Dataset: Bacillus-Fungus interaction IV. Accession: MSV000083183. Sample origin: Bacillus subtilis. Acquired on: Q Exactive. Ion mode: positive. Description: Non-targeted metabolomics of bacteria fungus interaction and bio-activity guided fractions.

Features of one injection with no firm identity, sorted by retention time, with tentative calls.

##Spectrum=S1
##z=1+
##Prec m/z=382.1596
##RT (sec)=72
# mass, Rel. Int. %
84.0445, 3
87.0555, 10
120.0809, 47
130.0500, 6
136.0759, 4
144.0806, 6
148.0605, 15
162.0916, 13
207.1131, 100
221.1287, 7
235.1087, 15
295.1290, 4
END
Likely Ser-Phe-Glu, NC(CO)C(=O)NC(Cc1ccccc1)C(=O)NC(CCC(=O)O)C(=O)O or a close isomer (C17H23N3O7, [M+H]+). Confidence 0.71.
Peak formulas, by exact mass: 235.1087: C12H15N2O3+; 221.1287: C12H17N2O2+; 207.1131: C11H15N2O2+; 162.0916: C10H12NO+; 148.0605: C5H10NO4+; 144.0806: C10H10N+; 136.0759: C8H10NO+; 130.0500: C5H8NO3+; 120.0809: C8H10N+; 87.0555: C3H7N2O+
Structure candidates for C17H23N3O7 [M+H]+, most likely first: 0.71 Ser-Phe-Glu, NC(CO)C(=O)NC(Cc1ccccc1)C(=O)NC(CCC(=O)O)C(=O)O; 0.29 none of these

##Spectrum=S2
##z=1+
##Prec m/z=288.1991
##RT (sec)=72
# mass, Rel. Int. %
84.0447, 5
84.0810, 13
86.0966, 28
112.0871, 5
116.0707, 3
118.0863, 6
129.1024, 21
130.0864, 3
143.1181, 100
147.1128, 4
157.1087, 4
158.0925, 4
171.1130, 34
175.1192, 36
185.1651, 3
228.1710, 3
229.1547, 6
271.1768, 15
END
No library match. No formula scored well. Low-mass fragments fit 118.0863 C5H12NO2+, 86.0966 C5H12N+, 84.0810 C5H10N+. Possible markers: 86.0966 (leucine or isoleucine immonium).

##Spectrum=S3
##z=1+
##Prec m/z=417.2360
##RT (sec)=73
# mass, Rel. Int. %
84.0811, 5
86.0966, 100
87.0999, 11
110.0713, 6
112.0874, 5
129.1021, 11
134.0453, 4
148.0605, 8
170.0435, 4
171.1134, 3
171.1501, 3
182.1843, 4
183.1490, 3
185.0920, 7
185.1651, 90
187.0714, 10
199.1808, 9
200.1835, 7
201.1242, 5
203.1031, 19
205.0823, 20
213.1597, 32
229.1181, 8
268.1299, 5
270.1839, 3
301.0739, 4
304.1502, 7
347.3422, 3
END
Ion C18H33N4O7+, likely [M+H]+ of C18H32N4O7; structure open. A better scan would help confirm this. Confidence 0.86.
Peak formulas, by exact mass: 304.1502: C12H22N3O6+; 268.1299: C12H18N3O4+; 229.1181: C10H17N2O4+; 213.1597: C11H21N2O2+; 205.0823: C7H13N2O5+; 203.1031: C8H15N2O4+; 201.1242: C9H17N2O3+; 199.1808: C11H23N2O+; 187.0714: C7H11N2O4+; 185.1651: C10H21N2O+; 185.0920: C8H13N2O3+; 148.0605: C5H10NO4+; 134.0453: C4H8NO4+; 129.1021: C6H13N2O+; 112.0874: C5H10N3+; 110.0713: C5H8N3+; 86.0966: C5H12N+; 84.0811: C5H10N+

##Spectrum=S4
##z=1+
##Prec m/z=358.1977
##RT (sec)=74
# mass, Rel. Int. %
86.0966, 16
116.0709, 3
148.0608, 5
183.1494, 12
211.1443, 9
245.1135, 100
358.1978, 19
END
Tentatively Ile-Pro-Glu, CCC(C)C(N)C(=O)N1CCCC1C(=O)NC(CCC(=O)O)C(=O)O or a related isomer (C16H27N3O6, [M+H]+). Confidence 0.53.
Peak formulas, by exact mass: 358.1978: C16H28N3O6+ (precursor); 245.1135: C10H17N2O5+; 211.1443: C11H19N2O2+; 183.1494: C10H19N2O+; 148.0608: C5H10NO4+; 86.0966: C5H12N+
Structure candidates for C16H27N3O6 [M+H]+, most likely first: 0.23 Ile-Pro-Glu, CCC(C)C(N)C(=O)N1CCCC1C(=O)NC(CCC(=O)O)C(=O)O; 0.17 Leu-Pro-Glu, CC(C)CC(N)C(=O)N1CCCC1C(=O)NC(CCC(=O)O)C(=O)O; 0.60 none of these

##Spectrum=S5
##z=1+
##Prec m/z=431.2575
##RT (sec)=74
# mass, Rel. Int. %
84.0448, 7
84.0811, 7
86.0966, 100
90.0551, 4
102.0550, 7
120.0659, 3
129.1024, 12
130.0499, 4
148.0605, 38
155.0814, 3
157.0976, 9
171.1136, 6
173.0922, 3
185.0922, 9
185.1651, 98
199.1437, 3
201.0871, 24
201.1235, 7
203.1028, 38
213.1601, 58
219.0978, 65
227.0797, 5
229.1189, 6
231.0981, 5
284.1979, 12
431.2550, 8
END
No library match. Candidate ion formulas, none certain: C21H39N2O5S+ 0.36. Low-mass fragments fit 157.0976 C7H13N2O2+, 129.1024 C6H13N2O+, 102.0550 C4H8NO2+, 86.0966 C5H12N+, 84.0811 C5H10N+, 84.0448 C4H6NO+. Possible markers: 86.0966 (leucine or isoleucine immonium).

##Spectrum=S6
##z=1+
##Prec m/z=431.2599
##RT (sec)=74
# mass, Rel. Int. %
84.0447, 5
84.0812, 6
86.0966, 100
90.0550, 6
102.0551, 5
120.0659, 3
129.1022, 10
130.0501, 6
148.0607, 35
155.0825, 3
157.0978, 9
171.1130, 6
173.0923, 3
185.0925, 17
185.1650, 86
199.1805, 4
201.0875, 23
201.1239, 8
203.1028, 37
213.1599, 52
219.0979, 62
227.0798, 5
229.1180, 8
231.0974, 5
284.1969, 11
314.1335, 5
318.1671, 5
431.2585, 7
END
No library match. No formula scored well. Low-mass fragments fit 171.1130 C8H15N2O2+, 130.0501 C5H8NO3+, 102.0551 C4H8NO2+, 90.0550 C3H8NO2+, 86.0966 C5H12N+, 84.0812 C5H10N+, 84.0447 C4H6NO+. Possible markers: 86.0966 (leucine or isoleucine immonium).

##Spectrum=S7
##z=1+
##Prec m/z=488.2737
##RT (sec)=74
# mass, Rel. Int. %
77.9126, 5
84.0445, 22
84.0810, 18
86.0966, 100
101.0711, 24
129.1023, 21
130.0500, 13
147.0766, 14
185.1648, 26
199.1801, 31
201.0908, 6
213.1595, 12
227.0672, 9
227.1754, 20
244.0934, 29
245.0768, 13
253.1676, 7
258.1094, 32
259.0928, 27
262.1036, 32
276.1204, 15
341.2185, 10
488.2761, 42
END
Ion C21H38N5O8+, likely [M+H]+ of C21H37N5O8; structure open. A better scan would help confirm this. Confidence 0.88.
Peak formulas, by exact mass: 488.2761: C21H38N5O8+ (precursor); 262.1036: C9H16N3O6+; 259.0928: C10H15N2O6+; 258.1094: C10H16N3O5+; 245.0768: C9H13N2O6+; 244.0934: C9H14N3O5+; 227.1754: C12H23N2O2+; 227.0672: C9H11N2O5+; 213.1595: C11H21N2O2+; 201.0908: C13H13O2+; 199.1801: C11H23N2O+; 185.1648: C10H21N2O+; 147.0766: C5H11N2O3+; 130.0500: C5H8NO3+; 129.1023: C6H13N2O+; 101.0711: C4H9N2O+; 86.0966: C5H12N+; 84.0810: C5H10N+; 84.0445: C4H6NO+

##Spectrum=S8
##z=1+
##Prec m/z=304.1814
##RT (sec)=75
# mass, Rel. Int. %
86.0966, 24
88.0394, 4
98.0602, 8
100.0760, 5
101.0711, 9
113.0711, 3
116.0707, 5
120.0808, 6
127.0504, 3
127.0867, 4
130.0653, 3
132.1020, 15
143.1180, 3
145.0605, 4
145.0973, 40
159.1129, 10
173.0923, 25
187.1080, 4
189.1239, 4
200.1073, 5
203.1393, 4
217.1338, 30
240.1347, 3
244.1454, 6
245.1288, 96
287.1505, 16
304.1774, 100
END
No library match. No formula scored well. Low-mass fragments fit 159.1129 C7H15N2O2+, 145.0973 C6H13N2O2+, 120.0808 C8H10N+, 101.0711 C4H9N2O+, 100.0760 C5H10NO+, 98.0602 C5H8NO+, 86.0966 C5H12N+. Possible markers: 86.0966 (leucine or isoleucine immonium).

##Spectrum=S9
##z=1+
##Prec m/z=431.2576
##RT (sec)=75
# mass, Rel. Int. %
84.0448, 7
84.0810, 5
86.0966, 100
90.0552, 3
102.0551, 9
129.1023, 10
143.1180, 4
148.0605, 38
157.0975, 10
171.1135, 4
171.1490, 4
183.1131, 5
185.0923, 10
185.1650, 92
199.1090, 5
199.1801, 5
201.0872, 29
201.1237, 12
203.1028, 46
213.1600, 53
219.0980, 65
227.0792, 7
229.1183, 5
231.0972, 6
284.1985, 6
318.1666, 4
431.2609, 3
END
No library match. Candidate ion formulas, none certain: C21H39N2O5S+ 0.36. Low-mass fragments fit 157.0975 C7H13N2O2+, 129.1023 C6H13N2O+, 102.0551 C4H8NO2+, 86.0966 C5H12N+, 84.0810 C5H10N+, 84.0448 C4H6NO+. Possible markers: 86.0966 (leucine or isoleucine immonium).

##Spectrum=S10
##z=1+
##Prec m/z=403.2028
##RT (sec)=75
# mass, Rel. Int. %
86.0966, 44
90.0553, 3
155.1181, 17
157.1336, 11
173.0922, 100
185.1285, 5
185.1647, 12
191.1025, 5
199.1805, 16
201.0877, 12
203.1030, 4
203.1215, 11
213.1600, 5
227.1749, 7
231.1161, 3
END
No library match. No formula scored well. Low-mass fragments fit 173.0922 C7H13N2O3+, 157.1336 C8H17N2O+, 155.1181 C8H15N2O+, 86.0966 C5H12N+. Possible markers: 86.0966 (leucine or isoleucine immonium).

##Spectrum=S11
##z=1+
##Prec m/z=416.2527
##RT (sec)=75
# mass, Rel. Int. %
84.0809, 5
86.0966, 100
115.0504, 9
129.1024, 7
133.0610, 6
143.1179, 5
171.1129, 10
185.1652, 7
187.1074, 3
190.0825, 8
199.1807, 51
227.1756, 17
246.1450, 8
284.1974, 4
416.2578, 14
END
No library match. No formula scored well. Low-mass fragments fit 129.1024 C6H13N2O+, 115.0504 C4H7N2O2+, 86.0966 C5H12N+, 84.0809 C5H10N+. Possible markers: 86.0966 (leucine or isoleucine immonium).

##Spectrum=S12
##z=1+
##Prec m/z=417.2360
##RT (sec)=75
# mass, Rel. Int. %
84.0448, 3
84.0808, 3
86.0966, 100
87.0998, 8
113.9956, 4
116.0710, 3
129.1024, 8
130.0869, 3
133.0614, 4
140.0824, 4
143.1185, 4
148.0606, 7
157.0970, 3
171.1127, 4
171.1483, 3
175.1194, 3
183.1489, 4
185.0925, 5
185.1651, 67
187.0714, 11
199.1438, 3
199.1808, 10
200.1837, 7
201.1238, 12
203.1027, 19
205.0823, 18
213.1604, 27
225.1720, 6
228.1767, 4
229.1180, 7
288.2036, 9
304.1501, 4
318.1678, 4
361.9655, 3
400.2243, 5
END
Ion C18H33N4O7+, likely [M+H]+ of C18H32N4O7; structure open. A better scan would help confirm this. Confidence 0.82.
Peak formulas, by exact mass: 304.1501: C12H22N3O6+; 229.1180: C10H17N2O4+; 225.1720: C11H21N4O+; 213.1604: C11H21N2O2+; 205.0823: C7H13N2O5+; 203.1027: C8H15N2O4+; 201.1238: C9H17N2O3+; 199.1808: C11H23N2O+; 187.0714: C7H11N2O4+; 185.1651: C10H21N2O+; 185.0925: C8H13N2O3+; 183.1489: C10H19N2O+; 171.1127: C8H15N2O2+; 148.0606: C5H10NO4+; 140.0824: C6H10N3O+; 133.0614: C4H9N2O3+; 129.1024: C6H13N2O+; 86.0966: C5H12N+

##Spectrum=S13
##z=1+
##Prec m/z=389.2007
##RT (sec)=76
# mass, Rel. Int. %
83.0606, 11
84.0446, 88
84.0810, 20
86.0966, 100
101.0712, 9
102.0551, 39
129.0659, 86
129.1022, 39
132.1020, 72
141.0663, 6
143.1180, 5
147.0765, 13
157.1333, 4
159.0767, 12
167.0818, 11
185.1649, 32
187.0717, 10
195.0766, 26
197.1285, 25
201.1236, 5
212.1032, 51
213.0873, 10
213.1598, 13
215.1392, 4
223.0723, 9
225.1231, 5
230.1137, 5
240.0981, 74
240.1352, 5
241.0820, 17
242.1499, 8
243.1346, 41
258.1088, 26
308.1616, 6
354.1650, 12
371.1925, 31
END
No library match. Candidate ion formulas, none certain: C14H30N4NaO7+ 0.14. Neutral losses: H2O + NH3 to 354.1650. Low-mass fragments fit 167.0818 C8H11N2O2+, 159.0767 C6H11N2O3+, 147.0765 C5H11N2O3+, 143.1180 C7H15N2O+, 141.0663 C6H9N2O2+, 132.1020 C6H14NO2+, 129.0659 C5H9N2O2+, 102.0551 C4H8NO2+, 101.0712 C4H9N2O+, 86.0966 C5H12N+, 84.0810 C5H10N+, 84.0446 C4H6NO+, 83.0606 C4H7N2+. Possible markers: 86.0966 (leucine or isoleucine immonium), 84.0810 (lysine or pipecolate immonium), 84.0446 (glutamate or glutamine fragment).

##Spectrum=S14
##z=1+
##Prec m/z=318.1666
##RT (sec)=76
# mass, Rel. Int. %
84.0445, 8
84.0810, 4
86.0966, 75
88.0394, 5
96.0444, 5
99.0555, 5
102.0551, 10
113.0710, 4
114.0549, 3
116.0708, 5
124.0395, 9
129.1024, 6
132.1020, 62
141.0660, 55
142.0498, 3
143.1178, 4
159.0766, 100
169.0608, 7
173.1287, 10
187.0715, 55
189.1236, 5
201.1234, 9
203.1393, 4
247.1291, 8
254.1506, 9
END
Tentatively Gly-Glu-Leu, CC(C)CC(NC(=O)C(CCC(=O)O)NC(=O)CN)C(=O)O or a related isomer (C13H23N3O6, [M+H]+). Confidence 0.51.
Peak formulas, by exact mass: 254.1506: C12H20N3O3+ (loss of CH2O2 + H2O); 247.1291: C10H19N2O5+ (loss of C3H5NO); 201.1234: C9H17N2O3+; 189.1236: C8H17N2O3+; 187.0715: C7H11N2O4+; 173.1287: C8H17N2O2+; 169.0608: C7H9N2O3+; 159.0766: C6H11N2O3+; 143.1178: C7H15N2O+; 141.0660: C6H9N2O2+; 132.1020: C6H14NO2+; 129.1024: C6H13N2O+; 124.0395: C6H6NO2+; 116.0708: C5H10NO2+; 113.0710: C5H9N2O+; 102.0551: C4H8NO2+; 99.0555: C4H7N2O+; 96.0444: C5H6NO+; 88.0394: C3H6NO2+; 86.0966: C5H12N+; 84.0445: C4H6NO+
Structure candidates for C13H23N3O6 [M+H]+, most likely first: 0.33 Gly-Glu-Leu, CC(C)CC(NC(=O)C(CCC(=O)O)NC(=O)CN)C(=O)O; 0.09 Gly-Glu-Ile, CCC(C)C(NC(=O)C(CCC(=O)O)NC(=O)CN)C(=O)O; 0.58 none of these

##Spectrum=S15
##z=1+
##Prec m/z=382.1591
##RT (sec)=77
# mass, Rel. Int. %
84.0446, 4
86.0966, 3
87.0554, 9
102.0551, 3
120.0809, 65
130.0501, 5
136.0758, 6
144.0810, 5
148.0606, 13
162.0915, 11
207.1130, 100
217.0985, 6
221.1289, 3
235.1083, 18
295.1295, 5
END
Likely Ser-Phe-Glu, NC(CO)C(=O)NC(Cc1ccccc1)C(=O)NC(CCC(=O)O)C(=O)O or a close isomer (C17H23N3O7, [M+H]+). Confidence 0.70.
Peak formulas, by exact mass: 295.1295: C14H19N2O5+ (loss of C3H5NO2); 235.1083: C12H15N2O3+; 207.1130: C11H15N2O2+; 162.0915: C10H12NO+; 148.0606: C5H10NO4+; 144.0810: C10H10N+; 136.0758: C8H10NO+; 130.0501: C5H8NO3+; 120.0809: C8H10N+; 87.0554: C3H7N2O+; 84.0446: C4H6NO+
Structure candidates for C17H23N3O7 [M+H]+, most likely first: 0.70 Ser-Phe-Glu, NC(CO)C(=O)NC(Cc1ccccc1)C(=O)NC(CCC(=O)O)C(=O)O; 0.30 none of these

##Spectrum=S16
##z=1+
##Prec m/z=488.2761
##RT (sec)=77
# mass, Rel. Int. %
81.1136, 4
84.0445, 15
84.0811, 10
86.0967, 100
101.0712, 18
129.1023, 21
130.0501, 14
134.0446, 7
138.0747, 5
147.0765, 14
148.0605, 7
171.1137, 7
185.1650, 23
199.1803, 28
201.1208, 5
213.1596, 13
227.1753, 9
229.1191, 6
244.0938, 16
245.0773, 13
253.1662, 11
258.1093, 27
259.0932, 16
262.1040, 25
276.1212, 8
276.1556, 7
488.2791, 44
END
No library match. Candidate ion formulas, none certain: C26H38N3O6+ 0.22. Low-mass fragments fit 147.0765 C5H11N2O3+, 130.0501 C5H8NO3+, 129.1023 C6H13N2O+, 101.0712 C4H9N2O+, 86.0967 C5H12N+, 84.0811 C5H10N+, 84.0445 C4H6NO+. Possible markers: 86.0967 (leucine or isoleucine immonium).
